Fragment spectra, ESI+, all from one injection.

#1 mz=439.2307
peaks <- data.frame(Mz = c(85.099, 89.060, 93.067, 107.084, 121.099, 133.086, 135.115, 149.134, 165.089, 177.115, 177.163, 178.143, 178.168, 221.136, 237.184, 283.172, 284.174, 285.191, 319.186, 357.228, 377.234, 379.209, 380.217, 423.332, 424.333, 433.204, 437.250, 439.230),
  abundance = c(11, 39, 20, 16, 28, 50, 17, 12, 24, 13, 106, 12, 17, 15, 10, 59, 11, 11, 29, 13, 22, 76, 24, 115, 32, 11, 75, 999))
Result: Tentative composition C21H36NaO8+. This scan alone may not settle the call. tR 6.0 min.
Assigned peaks: 439.230 = C21H36NaO8+ precursor; 357.228 = C19H33O6+; 319.186 = C17H28NaO4+; 237.184 = C15H25O2+; 221.136 = C10H21O5+; 177.163 = C13H21+; 165.089 = C8H14NaO2+; 133.086 = C6H13O3+; 89.060 = C4H9O2+

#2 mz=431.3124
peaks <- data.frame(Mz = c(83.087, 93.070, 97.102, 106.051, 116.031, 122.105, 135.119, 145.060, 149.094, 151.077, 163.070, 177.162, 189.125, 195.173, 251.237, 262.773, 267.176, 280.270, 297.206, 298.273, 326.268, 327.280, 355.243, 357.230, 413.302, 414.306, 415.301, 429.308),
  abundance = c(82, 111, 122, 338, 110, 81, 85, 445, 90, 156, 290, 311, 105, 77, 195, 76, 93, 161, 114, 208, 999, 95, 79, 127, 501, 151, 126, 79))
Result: Tentative composition C22H43N2O6+. tR 6.0 min.
Assigned peaks: 413.302 = C22H41N2O5+; 326.268 = C19H36NO3+; 298.273 = C18H36NO2+; 297.206 = C17H29O4+; 251.237 = C17H31O+; 195.173 = C13H23O+; 177.162 = C13H21+; 163.070 = C5H11N2O4+; 145.060 = C5H9N2O3+; 93.070 = C7H9+

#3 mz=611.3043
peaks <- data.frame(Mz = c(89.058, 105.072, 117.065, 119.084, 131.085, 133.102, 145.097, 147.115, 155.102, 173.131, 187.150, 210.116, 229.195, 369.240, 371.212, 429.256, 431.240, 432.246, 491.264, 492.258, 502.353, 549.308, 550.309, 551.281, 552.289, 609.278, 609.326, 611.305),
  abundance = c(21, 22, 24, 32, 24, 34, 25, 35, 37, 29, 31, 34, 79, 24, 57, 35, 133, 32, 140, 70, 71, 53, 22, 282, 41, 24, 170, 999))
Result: Tentative composition C29H48NaO12+. This scan alone may not settle the call. tR 6.0 min.
Assigned peaks: 611.305 = C29H48NaO12+ precursor; 551.281 = C27H44NaO10+; 492.258 = C23H40O11+•; 491.264 = C27H39O8+; 431.240 = C23H36NaO6+; 369.240 = C22H34NaO3+; 229.195 = C17H25+; 173.131 = C13H17+; 131.085 = C10H11+; 89.058 = C4H9O2+

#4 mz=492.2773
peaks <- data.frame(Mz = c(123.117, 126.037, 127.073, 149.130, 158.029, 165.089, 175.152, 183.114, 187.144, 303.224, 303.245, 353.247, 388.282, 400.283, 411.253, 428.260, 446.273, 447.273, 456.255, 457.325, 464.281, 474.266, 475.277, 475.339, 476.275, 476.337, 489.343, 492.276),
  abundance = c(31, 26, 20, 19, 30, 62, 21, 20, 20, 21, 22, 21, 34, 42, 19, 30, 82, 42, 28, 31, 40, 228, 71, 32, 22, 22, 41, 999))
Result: Tentative composition C27H42NO5S+. tR 6.0 min.
Assigned peaks: 492.276 = C27H42NO5S+ precursor; 474.266 = C27H40NO4S+; 464.281 = C26H42NO4S+; 456.255 = C27H38NO3S+; 446.273 = C26H40NO3S+; 428.260 = C26H38NO2S+; 400.283 = C25H38NO3+; 388.282 = C24H38NO3+; 353.247 = C24H33O2+; 175.152 = C10H23S+; 126.037 = C6H8NS+; 123.117 = C9H15+

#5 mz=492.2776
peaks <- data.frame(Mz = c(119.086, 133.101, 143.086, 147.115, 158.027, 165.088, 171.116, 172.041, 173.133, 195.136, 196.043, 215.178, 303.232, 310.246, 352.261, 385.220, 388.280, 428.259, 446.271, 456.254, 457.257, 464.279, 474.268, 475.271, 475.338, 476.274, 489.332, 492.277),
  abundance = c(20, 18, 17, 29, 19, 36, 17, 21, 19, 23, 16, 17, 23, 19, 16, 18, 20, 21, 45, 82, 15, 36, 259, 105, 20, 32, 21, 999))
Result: Tentative composition C27H42NO5S+. tR 6.1 min.
Assigned peaks: 492.277 = C27H42NO5S+ precursor; 474.268 = C27H40NO4S+; 464.279 = C26H42NO4S+; 456.254 = C27H38NO3S+; 446.271 = C26H40NO3S+; 428.259 = C26H38NO2S+; 385.220 = C24H33O2S+; 352.261 = C24H34NO+; 303.232 = C20H31O2+; 215.178 = C16H23+; 196.043 = C9H10NO2S+; 195.136 = C12H19O2+; 172.041 = C7H10NO2S+; 171.116 = C13H15+; 158.027 = C6H8NO2S+; 143.086 = C11H11+; 133.101 = C10H13+; 119.086 = C9H11+

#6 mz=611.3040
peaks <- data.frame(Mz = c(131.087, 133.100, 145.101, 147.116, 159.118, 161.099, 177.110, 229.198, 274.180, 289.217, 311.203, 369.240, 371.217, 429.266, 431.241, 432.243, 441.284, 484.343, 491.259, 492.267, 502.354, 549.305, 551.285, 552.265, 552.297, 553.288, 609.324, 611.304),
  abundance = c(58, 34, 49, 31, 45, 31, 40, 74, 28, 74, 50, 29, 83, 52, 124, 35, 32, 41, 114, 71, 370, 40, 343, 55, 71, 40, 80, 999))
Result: Tentative composition C29H48NaO12+. This scan alone may not settle the call. tR 6.1 min.
Assigned peaks: 611.304 = C29H48NaO12+ precursor; 549.305 = C28H46NaO9+; 491.259 = C25H40NaO8+; 431.241 = C23H36NaO6+; 429.266 = C19H41O10+; 371.217 = C21H32NaO4+; 369.240 = C22H34NaO3+; 289.217 = C19H29O2+; 147.116 = C11H15+; 145.101 = C11H13+; 133.100 = C10H13+

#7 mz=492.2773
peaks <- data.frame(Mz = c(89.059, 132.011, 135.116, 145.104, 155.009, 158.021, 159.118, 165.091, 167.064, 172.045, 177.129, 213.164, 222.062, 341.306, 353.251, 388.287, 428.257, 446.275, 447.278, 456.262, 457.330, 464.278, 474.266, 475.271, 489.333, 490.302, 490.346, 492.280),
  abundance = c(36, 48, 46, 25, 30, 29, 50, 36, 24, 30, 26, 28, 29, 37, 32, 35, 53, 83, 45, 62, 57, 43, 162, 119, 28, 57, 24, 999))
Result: Tentative composition C27H42NO5S+. tR 6.1 min.
Assigned peaks: 492.280 = C27H42NO5S+ precursor; 475.271 = C27H41NO4S+•; 474.266 = C27H40NO4S+; 447.278 = C26H41NO3S+•; 353.251 = C21H37O2S+; 213.164 = C16H21+; 165.091 = C10H13O2+; 158.021 = C6H6O5+•; 145.104 = C8H17S+; 135.116 = C10H15+; 132.011 = C4H6NO2S+

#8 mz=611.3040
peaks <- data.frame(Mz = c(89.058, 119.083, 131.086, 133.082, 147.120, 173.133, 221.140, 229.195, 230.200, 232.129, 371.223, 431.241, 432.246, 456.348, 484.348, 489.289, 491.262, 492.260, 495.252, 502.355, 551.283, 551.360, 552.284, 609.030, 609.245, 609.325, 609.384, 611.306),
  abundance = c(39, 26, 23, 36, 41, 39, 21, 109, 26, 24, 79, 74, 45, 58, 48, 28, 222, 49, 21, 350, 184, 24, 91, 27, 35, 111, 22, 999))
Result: Tentative composition C29H48NaO12+. This scan alone may not settle the call. tR 6.1 min.

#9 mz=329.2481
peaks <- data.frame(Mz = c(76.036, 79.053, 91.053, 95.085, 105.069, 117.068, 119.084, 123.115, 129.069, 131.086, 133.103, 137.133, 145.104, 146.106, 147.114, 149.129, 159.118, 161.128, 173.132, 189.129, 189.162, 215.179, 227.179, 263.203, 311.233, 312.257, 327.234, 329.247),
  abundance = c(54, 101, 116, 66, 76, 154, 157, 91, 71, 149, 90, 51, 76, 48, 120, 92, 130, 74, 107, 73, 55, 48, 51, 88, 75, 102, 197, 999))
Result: Tentative composition C22H33O2+. This scan alone may not settle the call. tR 6.1 min.

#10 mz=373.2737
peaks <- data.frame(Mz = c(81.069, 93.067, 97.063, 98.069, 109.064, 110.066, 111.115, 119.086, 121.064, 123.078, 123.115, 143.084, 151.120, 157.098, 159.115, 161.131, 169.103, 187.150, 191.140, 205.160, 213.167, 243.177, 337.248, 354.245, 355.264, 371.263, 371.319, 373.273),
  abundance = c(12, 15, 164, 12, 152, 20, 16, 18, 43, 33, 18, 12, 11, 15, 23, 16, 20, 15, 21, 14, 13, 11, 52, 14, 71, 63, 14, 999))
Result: The ion is C24H37O3+. This scan alone may not settle the call. tR 6.1 min.

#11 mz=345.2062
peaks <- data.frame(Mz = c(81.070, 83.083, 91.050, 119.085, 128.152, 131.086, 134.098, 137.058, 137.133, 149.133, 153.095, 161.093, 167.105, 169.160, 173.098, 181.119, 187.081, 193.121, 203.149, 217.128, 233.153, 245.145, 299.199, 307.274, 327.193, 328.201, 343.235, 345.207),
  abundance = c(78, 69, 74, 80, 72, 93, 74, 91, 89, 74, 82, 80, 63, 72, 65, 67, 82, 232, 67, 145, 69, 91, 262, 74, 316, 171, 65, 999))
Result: Tentatively 11-Nor-9-carboxy-.DELTA.9-THC, CCCCCc1cc(O)c2c(c1)OC(C)(C)C1CCC(C(=O)O)=CC21 (C21H28O4, [M+H]+). tR 6.1 min.

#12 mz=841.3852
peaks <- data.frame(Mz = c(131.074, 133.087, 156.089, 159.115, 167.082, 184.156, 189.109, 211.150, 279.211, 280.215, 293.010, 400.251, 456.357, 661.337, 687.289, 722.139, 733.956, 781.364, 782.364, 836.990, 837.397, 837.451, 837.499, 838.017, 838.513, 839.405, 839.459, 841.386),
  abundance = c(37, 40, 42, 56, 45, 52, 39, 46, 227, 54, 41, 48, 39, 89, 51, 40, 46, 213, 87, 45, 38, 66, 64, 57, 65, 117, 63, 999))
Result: Tentative composition C39H62NaO18+. This ion alone may not settle the call. tR 6.1 min.

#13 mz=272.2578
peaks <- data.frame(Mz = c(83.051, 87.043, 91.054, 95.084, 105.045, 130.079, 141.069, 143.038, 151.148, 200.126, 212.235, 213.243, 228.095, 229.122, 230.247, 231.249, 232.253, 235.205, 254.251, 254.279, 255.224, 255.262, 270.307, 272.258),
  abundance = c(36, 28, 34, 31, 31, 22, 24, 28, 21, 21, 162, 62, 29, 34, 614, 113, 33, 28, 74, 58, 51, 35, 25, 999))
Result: The ion is C16H34NO2+. This scan alone may not settle the call. tR 6.1 min.
Assigned peaks: 272.258 = C16H34NO2+ precursor; 230.247 = C14H32NO+; 95.084 = C7H11+; 91.054 = C7H7+; 87.043 = C4H7O2+

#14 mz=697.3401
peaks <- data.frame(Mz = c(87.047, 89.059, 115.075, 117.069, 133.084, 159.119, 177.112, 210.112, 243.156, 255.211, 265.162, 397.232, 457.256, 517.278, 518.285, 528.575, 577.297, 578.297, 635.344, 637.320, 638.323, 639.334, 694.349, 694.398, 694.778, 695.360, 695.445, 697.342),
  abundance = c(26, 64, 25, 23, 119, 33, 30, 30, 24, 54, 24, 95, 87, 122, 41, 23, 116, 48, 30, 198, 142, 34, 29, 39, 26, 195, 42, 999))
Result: Tentative composition C33H54NaO14+. This scan alone may not settle the call. tR 6.1 min.
Assigned peaks: 697.342 = C33H54NaO14+ precursor; 638.323 = C31H51NaO12+•; 518.285 = C27H43NaO8+•; 517.278 = C27H42NaO8+; 457.256 = C25H38NaO6+; 397.232 = C23H34NaO4+; 265.162 = C12H25O6+; 255.211 = C19H27+; 243.156 = C11H24NaO4+; 177.112 = C8H17O4+; 117.069 = C9H9+; 115.075 = C6H11O2+; 89.059 = C4H9O2+

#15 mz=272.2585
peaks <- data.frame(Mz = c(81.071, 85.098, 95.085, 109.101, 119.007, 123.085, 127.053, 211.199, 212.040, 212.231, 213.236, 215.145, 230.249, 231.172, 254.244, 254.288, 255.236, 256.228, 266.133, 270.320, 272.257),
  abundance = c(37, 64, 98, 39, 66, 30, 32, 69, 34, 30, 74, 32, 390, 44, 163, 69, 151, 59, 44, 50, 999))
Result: The ion is C16H34NO2+. This scan alone may not settle the call. tR 6.1 min.

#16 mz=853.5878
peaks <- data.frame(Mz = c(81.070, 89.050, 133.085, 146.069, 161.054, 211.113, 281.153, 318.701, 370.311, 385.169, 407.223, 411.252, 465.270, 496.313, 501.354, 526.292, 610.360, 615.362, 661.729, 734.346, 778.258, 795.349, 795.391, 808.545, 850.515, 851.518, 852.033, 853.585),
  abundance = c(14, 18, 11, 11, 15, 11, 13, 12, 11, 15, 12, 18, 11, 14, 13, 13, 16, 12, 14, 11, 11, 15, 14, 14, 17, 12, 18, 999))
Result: Tentative composition C42H86NaO15+. This ion alone may not settle the call. tR 6.1 min.

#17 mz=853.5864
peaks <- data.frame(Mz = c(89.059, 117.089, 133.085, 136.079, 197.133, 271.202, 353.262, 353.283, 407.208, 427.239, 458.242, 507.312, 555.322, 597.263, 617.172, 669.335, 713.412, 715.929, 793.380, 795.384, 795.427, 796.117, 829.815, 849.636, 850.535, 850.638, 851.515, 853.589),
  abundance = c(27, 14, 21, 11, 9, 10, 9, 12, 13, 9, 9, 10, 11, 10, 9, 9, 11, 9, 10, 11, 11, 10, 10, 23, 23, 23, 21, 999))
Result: Tentative composition C42H86NaO15+. This ion alone may not settle the call. tR 6.2 min.

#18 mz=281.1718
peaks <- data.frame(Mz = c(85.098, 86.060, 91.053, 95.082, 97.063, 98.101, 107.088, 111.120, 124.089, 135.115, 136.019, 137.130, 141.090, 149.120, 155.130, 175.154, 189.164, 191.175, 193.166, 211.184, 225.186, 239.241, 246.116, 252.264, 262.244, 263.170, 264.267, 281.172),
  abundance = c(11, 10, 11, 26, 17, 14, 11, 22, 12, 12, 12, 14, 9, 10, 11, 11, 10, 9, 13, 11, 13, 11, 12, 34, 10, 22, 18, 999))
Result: The ion is C14H26NaO4+. This ion alone may not settle the call. tR 6.2 min.

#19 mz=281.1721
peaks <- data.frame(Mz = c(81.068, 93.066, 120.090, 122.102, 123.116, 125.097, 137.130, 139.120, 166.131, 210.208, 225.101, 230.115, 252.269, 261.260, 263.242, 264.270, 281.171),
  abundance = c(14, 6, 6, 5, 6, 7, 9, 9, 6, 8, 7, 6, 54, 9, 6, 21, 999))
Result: The ion is C14H26NaO4+. This ion alone may not settle the call. tR 6.2 min.

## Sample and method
Species: Homo sapiens
Instrument: maXis impact HD
This injection: extract: 90% ethanol-water; material: stool (fecal swab); method: reverse-phase C18 LC-MS, maXis Impact HD qTOF
Title: American Gut Phase 1 - Metabolomics
